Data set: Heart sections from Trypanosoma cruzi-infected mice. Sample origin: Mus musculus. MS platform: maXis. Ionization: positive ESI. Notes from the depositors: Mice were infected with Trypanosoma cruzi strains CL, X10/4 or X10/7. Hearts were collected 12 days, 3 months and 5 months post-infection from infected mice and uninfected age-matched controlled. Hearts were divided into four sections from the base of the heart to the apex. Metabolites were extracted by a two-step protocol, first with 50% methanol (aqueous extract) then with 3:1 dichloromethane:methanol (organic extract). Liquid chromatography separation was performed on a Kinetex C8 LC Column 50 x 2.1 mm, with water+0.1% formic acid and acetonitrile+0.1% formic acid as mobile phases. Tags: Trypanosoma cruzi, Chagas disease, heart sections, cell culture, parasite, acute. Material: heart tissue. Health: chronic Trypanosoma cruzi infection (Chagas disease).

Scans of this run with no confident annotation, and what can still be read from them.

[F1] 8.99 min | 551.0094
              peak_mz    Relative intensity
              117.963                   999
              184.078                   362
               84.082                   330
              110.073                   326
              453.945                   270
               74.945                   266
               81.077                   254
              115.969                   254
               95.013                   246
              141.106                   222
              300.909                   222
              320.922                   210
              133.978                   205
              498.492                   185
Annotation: Low-mass fragments fit 95.013 C5H3O2+, 84.082 C5H10N+. Formula: undetermined. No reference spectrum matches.

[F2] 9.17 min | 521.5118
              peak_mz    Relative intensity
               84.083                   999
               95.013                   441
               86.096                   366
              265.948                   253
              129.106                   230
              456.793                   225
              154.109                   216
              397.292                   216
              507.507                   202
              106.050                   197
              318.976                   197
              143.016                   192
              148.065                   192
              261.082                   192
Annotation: Low-mass fragments fit 106.050 C3H8NO3+, 95.013 C5H3O2+, 86.096 C5H12N+. Formula: undetermined. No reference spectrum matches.

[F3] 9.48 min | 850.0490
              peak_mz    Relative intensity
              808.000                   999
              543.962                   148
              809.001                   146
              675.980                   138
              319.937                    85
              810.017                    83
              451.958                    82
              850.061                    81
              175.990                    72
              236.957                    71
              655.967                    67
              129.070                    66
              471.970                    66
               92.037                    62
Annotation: Precursor loses C3H6 to 808.000. Low-mass fragments fit 129.070 C10H9+. Formula: undetermined. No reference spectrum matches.

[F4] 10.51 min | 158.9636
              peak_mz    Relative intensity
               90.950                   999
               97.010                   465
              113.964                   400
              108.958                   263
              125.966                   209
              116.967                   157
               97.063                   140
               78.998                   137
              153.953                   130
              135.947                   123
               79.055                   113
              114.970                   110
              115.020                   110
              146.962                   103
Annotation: Likely inorganic or metal-containing ion. Confidence 0.80.
